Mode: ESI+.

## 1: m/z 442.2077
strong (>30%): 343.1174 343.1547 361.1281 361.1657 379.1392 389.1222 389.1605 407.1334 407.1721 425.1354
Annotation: C21H32NO9+; most likely C21H28O9 as [M+NH4]+. No structure assigned. Eluted at 4.8 min.
Peak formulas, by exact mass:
  343.1174 C19H19O6+ (loss of C2H13NO3)
  343.1547 C20H23O5+ (loss of CH9NO4)
  361.1281 C19H21O7+ (loss of C2H11NO2)
  361.1657 C20H25O6+ (loss of CH7NO3)
  379.1392 C19H23O8+ (loss of C2H9NO)
  389.1605 C21H25O7+ (loss of 2 H2O + NH3)

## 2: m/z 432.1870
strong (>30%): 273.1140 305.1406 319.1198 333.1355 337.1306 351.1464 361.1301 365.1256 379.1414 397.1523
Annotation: Composition C19H30NO10+; not identified further. This scan alone may not settle the call. Eluted at 4.8 min.

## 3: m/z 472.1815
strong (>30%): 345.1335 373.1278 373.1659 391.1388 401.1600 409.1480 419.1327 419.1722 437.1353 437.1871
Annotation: C21H30NO11+; most likely C21H26O11 as [M+NH4]+. No structure assigned. Eluted at 4.8 min.
Peak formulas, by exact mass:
  345.1335 C19H21O6+
  373.1278 C20H21O7+ (loss of CH9NO4)
  391.1388 C20H23O8+ (loss of CH7NO3)
  419.1327 C21H23O9+ (loss of 2 H2O + NH3)

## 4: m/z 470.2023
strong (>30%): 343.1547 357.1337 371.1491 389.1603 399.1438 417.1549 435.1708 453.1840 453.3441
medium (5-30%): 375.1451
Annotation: C22H32NO10+; most likely C22H28O10 as [M+NH4]+. No structure assigned. Eluted at 4.8 min.
Peak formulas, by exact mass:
  343.1547 C20H23O5+
  357.1337 C20H21O6+
  371.1491 C21H23O6+ (loss of CH9NO4)
  375.1451 C20H23O7+ (loss of C2H9NO3)
  389.1603 C21H25O7+ (loss of CH7NO3)
  399.1438 C22H23O7+ (loss of H9NO3)
  417.1549 C22H25O8+ (loss of 2 H2O + NH3)

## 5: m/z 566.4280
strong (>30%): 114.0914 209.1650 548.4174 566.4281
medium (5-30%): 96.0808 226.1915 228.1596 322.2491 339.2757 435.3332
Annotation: [M+H]+ of C30H55N5O5; best candidate, uncertain: O=C1CCCCCNC(=O)CCCCCNC(=O)CCCCCNC(=O)CCCCCNC(=O)CCCCCN1. Eluted at 4.8 min.
Candidates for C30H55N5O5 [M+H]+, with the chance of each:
  O=C1CCCCCNC(=O)CCCCCNC(=O)CCCCCNC(=O)CCCCCNC(=O)CCCCCN1 (0.58)
  something else (0.42)
Peak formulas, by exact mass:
  96.0808 C6H10N+
  114.0914 C6H12NO+
  209.1650 C12H21N2O+
  226.1915 C12H24N3O+
  228.1596 C12H22NO3+
  322.2491 C18H32N3O2+
  339.2757 C18H35N4O2+
  435.3332 C24H43N4O3+
  548.4174 C30H54N5O4+ (loss of H2O)
  566.4281 precursor

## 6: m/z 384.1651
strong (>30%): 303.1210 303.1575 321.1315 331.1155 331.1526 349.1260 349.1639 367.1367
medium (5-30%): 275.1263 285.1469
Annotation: Composition C18H26NO8+; not identified further. This scan alone may not settle the call. Eluted at 4.9 min.

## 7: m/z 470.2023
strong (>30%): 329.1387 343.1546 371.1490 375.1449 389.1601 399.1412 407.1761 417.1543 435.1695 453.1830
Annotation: C22H32NO10+; most likely C22H28O10 as [M+NH4]+. No structure assigned. Eluted at 4.9 min.
Peak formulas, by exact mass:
  329.1387 C19H21O5+
  343.1546 C20H23O5+
  371.1490 C21H23O6+ (loss of CH9NO4)
  375.1449 C20H23O7+ (loss of C2H9NO3)
  389.1601 C21H25O7+ (loss of CH7NO3)
  417.1543 C22H25O8+ (loss of 2 H2O + NH3)

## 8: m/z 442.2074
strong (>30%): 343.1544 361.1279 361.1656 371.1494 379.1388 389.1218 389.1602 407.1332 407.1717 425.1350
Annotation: C21H32NO9+; most likely C21H28O9 as [M+NH4]+. No structure assigned. Eluted at 4.9 min.
Peak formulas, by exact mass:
  343.1544 C20H23O5+ (loss of CH9NO4)
  361.1279 C19H21O7+ (loss of C2H11NO2)
  361.1656 C20H25O6+ (loss of CH7NO3)
  371.1494 C21H23O6+ (loss of H9NO3)
  379.1388 C19H23O8+ (loss of C2H9NO)
  389.1602 C21H25O7+ (loss of 2 H2O + NH3)
  407.1717 C21H27O8+ (loss of H2O + NH3)

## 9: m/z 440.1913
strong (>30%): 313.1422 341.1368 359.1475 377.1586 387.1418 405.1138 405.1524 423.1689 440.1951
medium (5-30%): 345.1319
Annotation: Tentative composition C21H30NO9+. This ion alone may not settle the call. Eluted at 4.9 min.

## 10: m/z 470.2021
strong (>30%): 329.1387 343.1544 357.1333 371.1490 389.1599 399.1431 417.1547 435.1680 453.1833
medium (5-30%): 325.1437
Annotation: C22H32NO10+; most likely C22H28O10 as [M+NH4]+. No structure assigned. Eluted at 5.0 min.
Peak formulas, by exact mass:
  325.1437 C20H21O4+
  329.1387 C19H21O5+
  343.1544 C20H23O5+
  357.1333 C20H21O6+
  371.1490 C21H23O6+ (loss of CH9NO4)
  389.1599 C21H25O7+ (loss of CH7NO3)
  399.1431 C22H23O7+ (loss of H9NO3)
  417.1547 C22H25O8+ (loss of 2 H2O + NH3)

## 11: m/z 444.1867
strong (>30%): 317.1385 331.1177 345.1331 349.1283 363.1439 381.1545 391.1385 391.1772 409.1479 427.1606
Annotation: C20H30NO10+; most likely C20H26O10 as [M+NH4]+. No structure assigned. Eluted at 5.0 min.
Peak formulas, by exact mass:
  317.1385 C18H21O5+
  331.1177 C18H19O6+
  345.1331 C19H21O6+ (loss of CH9NO4)
  349.1283 C18H21O7+ (loss of C2H9NO3)
  363.1439 C19H23O7+ (loss of CH7NO3)
  381.1545 C19H25O8+ (loss of CH5NO2)
  391.1385 C20H23O8+ (loss of 2 H2O + NH3)
  427.1606 C20H27O10+ (loss of NH3)

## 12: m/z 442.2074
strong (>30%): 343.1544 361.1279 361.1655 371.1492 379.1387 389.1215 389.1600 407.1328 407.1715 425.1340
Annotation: C21H32NO9+; most likely C21H28O9 as [M+NH4]+. No structure assigned. Eluted at 5.0 min.
Peak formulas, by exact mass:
  343.1544 C20H23O5+ (loss of CH9NO4)
  361.1279 C19H21O7+ (loss of C2H11NO2)
  361.1655 C20H25O6+ (loss of CH7NO3)
  371.1492 C21H23O6+ (loss of H9NO3)
  379.1387 C19H23O8+ (loss of C2H9NO)
  389.1600 C21H25O7+ (loss of 2 H2O + NH3)
  407.1715 C21H27O8+ (loss of H2O + NH3)

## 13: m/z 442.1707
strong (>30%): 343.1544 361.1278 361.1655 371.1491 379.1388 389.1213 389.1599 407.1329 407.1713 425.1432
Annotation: C20H28NO10+; most likely C20H24O10 as [M+NH4]+. No structure assigned. Eluted at 5.1 min.
Peak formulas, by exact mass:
  361.1278 C19H21O7+ (loss of CH7NO3)
  379.1388 C19H23O8+ (loss of CH5NO2)
  407.1329 C20H23O9+ (loss of H2O + NH3)
  425.1432 C20H25O10+ (loss of NH3)

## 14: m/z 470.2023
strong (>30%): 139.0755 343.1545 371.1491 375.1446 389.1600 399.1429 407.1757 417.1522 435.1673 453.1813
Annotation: C22H32NO10+; most likely C22H28O10 as [M+NH4]+. No structure assigned. Eluted at 5.1 min.
Peak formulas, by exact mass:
  139.0755 C8H11O2+
  343.1545 C20H23O5+
  371.1491 C21H23O6+ (loss of CH9NO4)
  375.1446 C20H23O7+ (loss of C2H9NO3)
  389.1600 C21H25O7+ (loss of CH7NO3)
  399.1429 C22H23O7+ (loss of H9NO3)

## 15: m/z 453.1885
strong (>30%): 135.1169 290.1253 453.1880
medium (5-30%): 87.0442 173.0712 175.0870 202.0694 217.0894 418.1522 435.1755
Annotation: By mass alone: 135.1169 C10H15+, 87.0442 C4H7O2+. No formula scored well. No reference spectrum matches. Eluted at 5.2 min.

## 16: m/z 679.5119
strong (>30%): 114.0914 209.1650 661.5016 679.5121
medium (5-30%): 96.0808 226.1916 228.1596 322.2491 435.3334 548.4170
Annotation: Tentative composition C36H67N6O6+. This scan alone may not settle the call. Eluted at 5.2 min.
Peak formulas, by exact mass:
  96.0808 C6H10N+
  114.0914 C6H12NO+
  209.1650 C12H21N2O+
  226.1916 C12H24N3O+
  228.1596 C12H22NO3+
  322.2491 C18H32N3O2+
  435.3334 C24H43N4O3+
  548.4170 C30H54N5O4+
  661.5016 C36H65N6O5+ (loss of H2O)
  679.5121 precursor

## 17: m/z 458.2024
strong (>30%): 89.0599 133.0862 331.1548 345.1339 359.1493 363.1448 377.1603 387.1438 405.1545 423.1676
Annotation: C21H32NO10+; most likely C21H28O10 as [M+NH4]+. No structure assigned. Eluted at 5.3 min.
Peak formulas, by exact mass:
  89.0599 C4H9O2+
  133.0862 C6H13O3+
  331.1548 C19H23O5+
  345.1339 C19H21O6+
  359.1493 C20H23O6+ (loss of CH9NO4)
  363.1448 C19H23O7+ (loss of C2H9NO3)
  377.1603 C20H25O7+ (loss of CH7NO3)
  387.1438 C21H23O7+ (loss of H9NO3)
  405.1545 C21H25O8+ (loss of 2 H2O + NH3)

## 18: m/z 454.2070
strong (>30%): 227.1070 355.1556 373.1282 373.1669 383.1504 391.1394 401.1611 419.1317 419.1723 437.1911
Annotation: C22H32NO9+; most likely C22H28O9 as [M+NH4]+. No structure assigned. Likely class: Prenol lipids. Eluted at 5.4 min.
Peak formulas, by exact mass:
  227.1070 C15H15O2+
  355.1556 C21H23O5+ (loss of CH9NO4)
  373.1282 C20H21O7+ (loss of C2H11NO2)
  383.1504 C22H23O6+ (loss of H9NO3)
  391.1394 C20H23O8+ (loss of C2H9NO)
  401.1611 C22H25O7+ (loss of 2 H2O + NH3)

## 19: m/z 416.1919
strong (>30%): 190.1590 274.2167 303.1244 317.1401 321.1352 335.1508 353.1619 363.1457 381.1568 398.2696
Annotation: Composition C19H30NO9+; not identified further. Eluted at 5.4 min.

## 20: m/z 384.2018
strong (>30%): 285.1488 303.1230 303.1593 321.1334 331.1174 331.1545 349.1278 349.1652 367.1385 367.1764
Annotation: C19H30NO7+; most likely C19H26O7 as [M+NH4]+. No structure assigned. Eluted at 5.4 min.
Peak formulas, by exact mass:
  285.1488 C18H21O3+ (loss of CH9NO4)
  303.1230 C17H19O5+ (loss of C2H11NO2)
  303.1593 C18H23O4+ (loss of CH7NO3)
  321.1334 C17H21O6+ (loss of C2H9NO)
  331.1545 C19H23O5+ (loss of 2 H2O + NH3)
  349.1652 C19H25O6+ (loss of H2O + NH3)
  367.1764 C19H27O7+ (loss of NH3)

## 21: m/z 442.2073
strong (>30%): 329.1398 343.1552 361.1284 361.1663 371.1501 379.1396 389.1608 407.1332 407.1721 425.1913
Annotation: C21H32NO9+; most likely C21H28O9 as [M+NH4]+. No structure assigned. Eluted at 5.5 min.
Peak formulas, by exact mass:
  329.1398 C19H21O5+
  343.1552 C20H23O5+ (loss of CH9NO4)
  361.1284 C19H21O7+ (loss of C2H11NO2)
  361.1663 C20H25O6+ (loss of CH7NO3)
  371.1501 C21H23O6+ (loss of H9NO3)
  379.1396 C19H23O8+ (loss of C2H9NO)
  389.1608 C21H25O7+ (loss of 2 H2O + NH3)

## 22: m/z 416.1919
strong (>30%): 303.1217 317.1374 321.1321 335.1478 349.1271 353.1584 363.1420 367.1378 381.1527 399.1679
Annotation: C19H30NO9+; most likely C19H26O9 as [M+NH4]+. No structure assigned. Eluted at 5.5 min.

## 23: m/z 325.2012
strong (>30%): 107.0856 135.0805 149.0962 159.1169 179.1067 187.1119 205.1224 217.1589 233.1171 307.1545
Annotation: C18H29O5+; most likely C18H28O5 as [M+H]+. No structure assigned. Eluted at 5.6 min.
Peak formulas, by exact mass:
  107.0856 C8H11+
  135.0805 C9H11O+
  149.0962 C10H13O+
  159.1169 C12H15+
  179.1067 C11H15O2+
  205.1224 C13H17O2+
  217.1589 C15H21O+

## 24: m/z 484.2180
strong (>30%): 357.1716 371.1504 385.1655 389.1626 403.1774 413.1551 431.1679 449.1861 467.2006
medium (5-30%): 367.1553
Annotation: C23H34NO10+; most likely C23H30O10 as [M+NH4]+. No structure assigned. Eluted at 5.6 min.
Peak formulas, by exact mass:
  367.1553 C22H23O5+
  371.1504 C21H23O6+
  385.1655 C22H25O6+ (loss of CH9NO4)

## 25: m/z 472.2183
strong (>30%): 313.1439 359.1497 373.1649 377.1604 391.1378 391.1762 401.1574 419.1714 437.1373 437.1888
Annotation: C22H34NO10+; most likely C22H30O10 as [M+NH4]+. No structure assigned. Eluted at 5.6 min.
Peak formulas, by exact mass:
  313.1439 C19H21O4+
  359.1497 C20H23O6+
  373.1649 C21H25O6+ (loss of CH9NO4)
  377.1604 C20H25O7+ (loss of C2H9NO3)
  391.1378 C20H23O8+ (loss of C2H11NO2)
  391.1762 C21H27O7+ (loss of CH7NO3)
  419.1714 C22H27O8+ (loss of 2 H2O + NH3)

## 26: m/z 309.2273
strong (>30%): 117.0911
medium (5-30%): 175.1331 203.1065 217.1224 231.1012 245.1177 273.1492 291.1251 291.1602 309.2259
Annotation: Tentative composition C15H33O6+. Eluted at 5.6 min.
Candidates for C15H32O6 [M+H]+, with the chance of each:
  PPG (5), CC(O)COC(C)COC(C)COC(C)COC(C)CO (0.31)
  CC(O)COC(C)COCC(C)OCC(C)OCC(C)O (0.09)
  CC(O)COCC(C)OC(C)COCC(C)OC(C)CO (0.08)
  something else (0.52)
Peak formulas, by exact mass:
  117.0911 C6H13O2+
  175.1331 C9H19O3+
  309.2259 precursor

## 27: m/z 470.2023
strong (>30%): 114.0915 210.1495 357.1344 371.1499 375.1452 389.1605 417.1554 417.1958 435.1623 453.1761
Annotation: Composition C22H32NO10+; not identified further. Eluted at 5.6 min.
Peak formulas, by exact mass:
  210.1495 C12H20NO2+
  357.1344 C20H21O6+
  371.1499 C21H23O6+ (loss of CH9NO4)
  375.1452 C20H23O7+ (loss of C2H9NO3)
  389.1605 C21H25O7+ (loss of CH7NO3)
  417.1554 C22H25O8+ (loss of 2 H2O + NH3)
  453.1761 C22H29O10+ (loss of NH3)

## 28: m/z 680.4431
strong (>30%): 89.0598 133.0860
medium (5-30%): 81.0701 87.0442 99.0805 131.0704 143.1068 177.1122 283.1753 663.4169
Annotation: Tentatively OCCOCCOCCOCCOCCOCCOCCCCOCCOCCOCCOCCOCCOCCOCCO or a related isomer (C30H62O15, [M+NH4]+). Likely class: Organooxygen compounds. Eluted at 5.7 min.
Candidates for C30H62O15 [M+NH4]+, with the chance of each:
  CCOCCOCCOCCOCCOCCOCCOCCOCCOCCOCCOCCOCCOCCOCCO (0.30)
  OCCOCCOCCOCCOCCOCCOCCCCOCCOCCOCCOCCOCCOCCOCCO (0.17)
  something else (0.53)
Peak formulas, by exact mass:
  81.0701 C6H9+
  87.0442 C4H7O2+
  89.0598 C4H9O2+
  99.0805 C6H11O+
  131.0704 C6H11O3+
  133.0860 C6H13O3+
  143.1068 C8H15O2+
  177.1122 C8H17O4+
  283.1753 C12H27O7+
  663.4169 C30H63O15+ (loss of NH3)

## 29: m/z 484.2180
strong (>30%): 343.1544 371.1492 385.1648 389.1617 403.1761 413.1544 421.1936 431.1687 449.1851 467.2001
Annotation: Composition C23H34NO10+; not identified further. Eluted at 5.7 min.
Peak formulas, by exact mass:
  343.1544 C20H23O5+
  371.1492 C21H23O6+
  385.1648 C22H25O6+ (loss of CH9NO4)
  403.1761 C22H27O7+ (loss of CH7NO3)
  421.1936 C18H31NO10+•
  431.1687 C23H27O8+ (loss of 2 H2O + NH3)

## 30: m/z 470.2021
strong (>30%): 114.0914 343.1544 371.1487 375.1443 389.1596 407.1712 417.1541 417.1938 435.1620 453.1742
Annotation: Composition C22H32NO10+; not identified further. Eluted at 5.7 min.
Peak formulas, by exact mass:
  343.1544 C20H23O5+
  371.1487 C21H23O6+ (loss of CH9NO4)
  375.1443 C20H23O7+ (loss of C2H9NO3)
  389.1596 C21H25O7+ (loss of CH7NO3)
  407.1712 C21H27O8+ (loss of CH5NO2)
  417.1541 C22H25O8+ (loss of 2 H2O + NH3)
  453.1742 C22H29O10+ (loss of NH3)

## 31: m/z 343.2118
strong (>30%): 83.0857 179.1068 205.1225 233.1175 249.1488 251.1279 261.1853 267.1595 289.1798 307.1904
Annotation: Tentative composition C18H31O6+. Eluted at 5.7 min.
Peak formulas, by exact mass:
  83.0857 C6H11+
  179.1068 C11H15O2+
  249.1488 C15H21O3+ (loss of C3H10O3)
  261.1853 C17H25O2+ (loss of CH6O4)
  267.1595 C15H23O4+ (loss of C3H8O2)
  289.1798 C18H25O3+ (loss of 3 H2O)
  307.1904 C18H27O4+ (loss of 2 H2O)

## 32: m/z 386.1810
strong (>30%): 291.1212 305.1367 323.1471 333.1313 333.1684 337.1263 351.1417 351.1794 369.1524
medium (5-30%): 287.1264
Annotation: Composition C18H28NO8+; not identified further. This scan alone may not settle the call. Eluted at 5.8 min.

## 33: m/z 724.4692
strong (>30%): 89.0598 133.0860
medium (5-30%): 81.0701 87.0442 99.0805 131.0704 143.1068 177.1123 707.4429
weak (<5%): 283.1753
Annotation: Tentative composition C32H70NO16+. Eluted at 5.8 min.
Candidates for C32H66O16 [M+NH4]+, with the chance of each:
  OCCOCCOCCOCCOCCOCCOCCOCCCCOCCOCCOCCOCCOCCOCCOCCO (in silico) (0.11)
  CCOCCOCCOCCOCCOCCOCCOCCOCCOCCOCCOCCOCCOCCOCCOCCO (0.04)
  something else (0.85)
Peak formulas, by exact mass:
  81.0701 C6H9+
  87.0442 C4H7O2+
  89.0598 C4H9O2+
  99.0805 C6H11O+
  131.0704 C6H11O3+
  133.0860 C6H13O3+
  143.1068 C8H15O2+
  177.1123 C8H17O4+
  283.1753 C12H27O7+
  707.4429 C32H67O16+ (loss of NH3)

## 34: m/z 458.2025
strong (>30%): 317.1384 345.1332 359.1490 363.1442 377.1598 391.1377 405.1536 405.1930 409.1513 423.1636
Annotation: C21H32NO10+; most likely C21H28O10 as [M+NH4]+. No structure assigned. Eluted at 5.8 min.
Peak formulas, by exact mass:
  317.1384 C18H21O5+
  345.1332 C19H21O6+
  359.1490 C20H23O6+ (loss of CH9NO4)
  363.1442 C19H23O7+ (loss of C2H9NO3)
  377.1598 C20H25O7+ (loss of CH7NO3)
  391.1377 C20H23O8+ (loss of CH9NO2)
  405.1536 C21H25O8+ (loss of 2 H2O + NH3)
  409.1513 C20H25O9+ (loss of CH7NO)

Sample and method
Source given for the study: environmental samples
Instrument: Q Exactive
Study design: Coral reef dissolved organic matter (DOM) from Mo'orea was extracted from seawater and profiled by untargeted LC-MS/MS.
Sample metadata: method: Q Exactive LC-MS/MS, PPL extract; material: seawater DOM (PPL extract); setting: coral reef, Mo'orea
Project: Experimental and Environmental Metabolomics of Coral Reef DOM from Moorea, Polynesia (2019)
